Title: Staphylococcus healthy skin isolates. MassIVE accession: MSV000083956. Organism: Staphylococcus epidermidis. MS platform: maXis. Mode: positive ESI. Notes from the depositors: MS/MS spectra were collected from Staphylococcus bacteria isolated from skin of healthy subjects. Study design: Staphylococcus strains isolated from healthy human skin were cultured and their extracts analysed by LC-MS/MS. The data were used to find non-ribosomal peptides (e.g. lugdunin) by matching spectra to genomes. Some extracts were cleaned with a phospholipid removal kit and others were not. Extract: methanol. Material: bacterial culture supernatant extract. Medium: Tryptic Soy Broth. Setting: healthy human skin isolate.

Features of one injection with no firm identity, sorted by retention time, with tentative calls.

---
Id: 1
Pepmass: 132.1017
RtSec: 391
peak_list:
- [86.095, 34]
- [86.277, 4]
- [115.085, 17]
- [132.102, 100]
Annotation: Tentatively Leucine, CC(C)CC(N)C(=O)O or a related isomer (C6H13NO2, [M+H]+). This scan alone may not settle the call.
Peak formulas, by exact mass: 132.102 C6H14NO2+ (precursor) | 86.095 C5H12N+ (CH2O2 lost)
Chance of each structure for C6H13NO2 [M+H]+: Leucine, CC(C)CC(N)C(=O)O 0.56 | Isoleucine, CCC(C)C(N)C(=O)O 0.05 | something else 0.39

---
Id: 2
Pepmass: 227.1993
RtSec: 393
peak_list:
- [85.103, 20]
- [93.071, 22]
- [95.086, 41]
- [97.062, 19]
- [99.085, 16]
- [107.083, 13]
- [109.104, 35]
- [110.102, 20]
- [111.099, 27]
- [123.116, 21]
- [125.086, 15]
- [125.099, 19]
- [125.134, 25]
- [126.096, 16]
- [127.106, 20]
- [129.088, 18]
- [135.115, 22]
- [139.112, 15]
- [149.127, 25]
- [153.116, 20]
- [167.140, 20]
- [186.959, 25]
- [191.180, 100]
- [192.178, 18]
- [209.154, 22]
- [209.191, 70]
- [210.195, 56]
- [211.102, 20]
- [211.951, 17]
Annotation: Losses from the precursor: H2O to 209.191, 2 H2O to 191.180. Low-mass fragments fit 125.134 C9H17+, 95.086 C7H11+.

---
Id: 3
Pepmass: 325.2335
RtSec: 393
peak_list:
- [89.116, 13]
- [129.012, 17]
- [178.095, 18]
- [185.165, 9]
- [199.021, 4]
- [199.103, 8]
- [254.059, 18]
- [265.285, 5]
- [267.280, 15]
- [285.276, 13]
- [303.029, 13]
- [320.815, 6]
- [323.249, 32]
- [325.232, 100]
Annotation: Composition C17H34NaO4+; not identified further. Another ion of the same compound would help confirm this.

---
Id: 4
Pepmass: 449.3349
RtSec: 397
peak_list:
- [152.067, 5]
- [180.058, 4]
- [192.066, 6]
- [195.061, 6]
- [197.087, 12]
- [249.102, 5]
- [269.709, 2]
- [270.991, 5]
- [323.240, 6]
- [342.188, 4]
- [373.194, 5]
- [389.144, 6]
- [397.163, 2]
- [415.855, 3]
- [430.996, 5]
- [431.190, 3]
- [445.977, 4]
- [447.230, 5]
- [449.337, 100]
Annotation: Composition C24H46N2NaO4+; not identified further. Another ion of the same compound would help confirm this.

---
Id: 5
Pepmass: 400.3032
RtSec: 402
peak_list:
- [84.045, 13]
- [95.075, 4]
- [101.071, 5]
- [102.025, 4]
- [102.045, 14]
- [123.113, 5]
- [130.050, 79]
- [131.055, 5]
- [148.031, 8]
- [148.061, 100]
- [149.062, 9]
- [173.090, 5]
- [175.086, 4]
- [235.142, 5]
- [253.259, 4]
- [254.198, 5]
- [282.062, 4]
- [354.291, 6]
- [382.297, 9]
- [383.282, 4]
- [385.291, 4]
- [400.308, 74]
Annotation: C22H42NO5+; most likely C22H41NO5 as [M+H]+. No structure assigned. Class: Carboxylic acids and derivatives.
Peak formulas, by exact mass: 400.308 C22H42NO5+ (precursor) | 383.282 C22H39O5+ (NH3 lost) | 382.297 C22H40NO4+ (H2O lost) | 148.061 C5H10NO4+ | 130.050 C5H8NO3+ | 84.045 C4H6NO+
Chance of each structure for C22H41NO5 [M+H]+: 2-(heptadecanoylamino)pentanedioic acid, CCCCCCCCCCCCCCCCC(=O)NC(CCC(=O)O)C(=O)O (in silico) 0.05 | something else 0.95

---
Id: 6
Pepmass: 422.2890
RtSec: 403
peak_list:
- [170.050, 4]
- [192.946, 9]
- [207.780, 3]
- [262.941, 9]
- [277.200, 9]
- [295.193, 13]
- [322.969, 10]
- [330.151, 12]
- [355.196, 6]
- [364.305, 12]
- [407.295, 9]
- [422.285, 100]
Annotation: Best ion formula, uncertain: C22H41NNaO5+. Another ion of the same compound would help confirm this.

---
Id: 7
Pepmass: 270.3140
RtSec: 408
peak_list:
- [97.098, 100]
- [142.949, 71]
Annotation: Best ion formula, uncertain: C18H40N+. This scan alone may not settle the call.

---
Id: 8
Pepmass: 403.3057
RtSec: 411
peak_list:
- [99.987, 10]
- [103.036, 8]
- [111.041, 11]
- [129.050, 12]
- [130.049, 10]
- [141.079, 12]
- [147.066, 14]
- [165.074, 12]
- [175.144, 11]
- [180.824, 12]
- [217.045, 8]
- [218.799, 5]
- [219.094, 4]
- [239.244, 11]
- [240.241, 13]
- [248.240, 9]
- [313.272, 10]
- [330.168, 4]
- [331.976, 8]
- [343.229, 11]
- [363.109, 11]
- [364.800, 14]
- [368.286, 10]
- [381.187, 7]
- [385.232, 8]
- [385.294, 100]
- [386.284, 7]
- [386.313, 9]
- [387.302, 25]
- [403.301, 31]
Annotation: Best ion formula, uncertain: C22H43O6+. This scan alone may not settle the call.

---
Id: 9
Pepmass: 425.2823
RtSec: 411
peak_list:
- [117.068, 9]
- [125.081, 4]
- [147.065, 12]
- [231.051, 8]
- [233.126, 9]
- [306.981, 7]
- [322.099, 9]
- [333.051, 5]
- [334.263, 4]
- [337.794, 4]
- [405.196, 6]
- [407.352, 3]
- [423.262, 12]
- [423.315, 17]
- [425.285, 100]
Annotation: Best ion formula, uncertain: C22H42NaO6+. Another ion of the same compound would help confirm this.

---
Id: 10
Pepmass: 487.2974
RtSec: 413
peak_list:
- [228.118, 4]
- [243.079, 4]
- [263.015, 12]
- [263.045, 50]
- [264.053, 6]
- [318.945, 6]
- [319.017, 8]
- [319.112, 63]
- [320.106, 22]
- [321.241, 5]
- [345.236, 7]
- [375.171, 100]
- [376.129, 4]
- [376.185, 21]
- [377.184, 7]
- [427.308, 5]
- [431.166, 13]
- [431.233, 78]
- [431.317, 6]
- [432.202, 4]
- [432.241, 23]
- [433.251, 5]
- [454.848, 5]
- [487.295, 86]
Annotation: [M+H]+ of C29H43O4P; best candidate, uncertain: CC(C)(C)c1cc2c(c(C(C)(C)C)c1)OP(=O)(O)Oc1c(cc(C(C)(C)C)cc1C(C)(C)C)C2.
Peak formulas, by exact mass: 487.295 C29H44O4P+ (precursor) | 433.251 C25H38O4P+ (C4H6 lost) | 431.233 C25H36O4P+ (C4H8 lost) | 377.184 C21H30O4P+ | 375.171 C21H28O4P+ | 319.112 C17H20O4P+ | 263.045 C13H12O4P+
Chance of each structure for C29H43O4P [M+H]+: CC(C)(C)c1cc2c(c(C(C)(C)C)c1)OP(=O)(O)Oc1c(cc(C(C)(C)C)cc1C(C)(C)C)C2 0.53 | COP1(=O)Oc2c(cc(C(C)(C)C)cc2C(C)(C)C)-c2cc(C(C)(C)C)cc(C(C)(C)C)c2O1 0.03 | CC(C)(C)c1cc(C(C)(C)C)c2cc1Cc1cc(c(C(C)(C)C)cc1C(C)(C)C)OP(=O)(O)O2 0.03 | something else 0.41

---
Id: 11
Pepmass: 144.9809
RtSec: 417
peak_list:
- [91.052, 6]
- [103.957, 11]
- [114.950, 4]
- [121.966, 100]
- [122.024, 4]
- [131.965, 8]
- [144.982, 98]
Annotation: Likely inorganic or metal-containing ion.

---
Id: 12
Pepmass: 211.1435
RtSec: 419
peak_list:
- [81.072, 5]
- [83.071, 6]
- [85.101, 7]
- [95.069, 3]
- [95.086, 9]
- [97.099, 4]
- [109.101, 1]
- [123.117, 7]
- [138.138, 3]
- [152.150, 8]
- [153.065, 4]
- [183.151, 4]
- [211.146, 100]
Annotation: Best ion formula, uncertain: C11H19N2O2+.
Peak formulas, by exact mass: 211.146 C11H19N2O2+ (precursor) | 153.065 C7H9N2O2+ (C4H10 lost) | 123.117 C9H15+ (C2H4N2O2 lost) | 109.101 C8H13+ | 97.099 C7H13+ | 95.086 C7H11+ | 85.101 C6H13+

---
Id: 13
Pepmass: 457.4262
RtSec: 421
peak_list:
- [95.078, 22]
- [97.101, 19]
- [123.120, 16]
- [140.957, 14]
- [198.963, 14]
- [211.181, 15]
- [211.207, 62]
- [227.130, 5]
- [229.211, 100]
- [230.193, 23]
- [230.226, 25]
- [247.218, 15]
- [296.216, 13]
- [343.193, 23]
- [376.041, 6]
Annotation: Best ion formula, uncertain: C28H57O4+. Another ion of the same compound would help confirm this. Much of the strong signal is not assigned to this ion.

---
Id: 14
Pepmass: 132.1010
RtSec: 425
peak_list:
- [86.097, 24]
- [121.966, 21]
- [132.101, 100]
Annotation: C6H14NO2+; most likely C6H13NO2 as [M+H]+. No structure assigned. This scan alone may not settle the call.
Peak formulas, by exact mass: 132.101 C6H14NO2+ (precursor) | 86.097 C5H12N+ (CH2O2 lost)
Chance of each structure for C6H13NO2 [M+H]+: Isoleucine, CCC(C)C(N)C(=O)O 0.30 | Leucine, CC(C)CC(N)C(=O)O 0.04 | something else 0.66

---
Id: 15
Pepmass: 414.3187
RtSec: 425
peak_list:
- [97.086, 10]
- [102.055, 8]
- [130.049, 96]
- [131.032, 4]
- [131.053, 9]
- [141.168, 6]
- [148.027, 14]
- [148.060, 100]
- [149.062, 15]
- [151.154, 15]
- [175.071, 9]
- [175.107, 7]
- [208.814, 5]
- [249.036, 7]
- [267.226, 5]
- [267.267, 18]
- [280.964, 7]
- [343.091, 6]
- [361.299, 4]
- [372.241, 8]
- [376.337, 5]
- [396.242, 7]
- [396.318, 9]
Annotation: Likely Glu-C18:0, CCCCCCCCCCCCCCCCCC(=O)NC(CCC(=O)O)C(=O)O or a close isomer (C23H43NO5, [M+H]+).
Peak formulas, by exact mass: 267.267 C18H35O+ | 148.060 C5H10NO4+ | 131.032 C5H7O4+ | 130.049 C5H8NO3+ | 102.055 C4H8NO2+
Chance of each structure for C23H43NO5 [M+H]+: Glu-C18:0, CCCCCCCCCCCCCCCCCC(=O)NC(CCC(=O)O)C(=O)O 0.87 | something else 0.13

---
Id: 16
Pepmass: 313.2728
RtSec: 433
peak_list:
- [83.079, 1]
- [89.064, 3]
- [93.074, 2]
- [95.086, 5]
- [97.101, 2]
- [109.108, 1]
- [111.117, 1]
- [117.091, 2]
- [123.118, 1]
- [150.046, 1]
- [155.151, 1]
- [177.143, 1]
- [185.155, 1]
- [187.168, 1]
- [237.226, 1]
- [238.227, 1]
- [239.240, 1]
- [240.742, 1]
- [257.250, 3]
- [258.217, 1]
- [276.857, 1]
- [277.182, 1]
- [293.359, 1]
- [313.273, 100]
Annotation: C19H37O3+; most likely C19H36O3 as [M+H]+. No structure assigned. This scan alone may not settle the call.
Peak formulas, by exact mass: 313.273 C19H37O3+ (precursor) | 257.250 C16H33O2+ (C3H4O lost) | 187.168 C11H23O2+ | 185.155 C11H21O2+ | 123.118 C9H15+ | 117.091 C6H13O2+ | 111.117 C8H15+ | 97.101 C7H13+ | 95.086 C7H11+
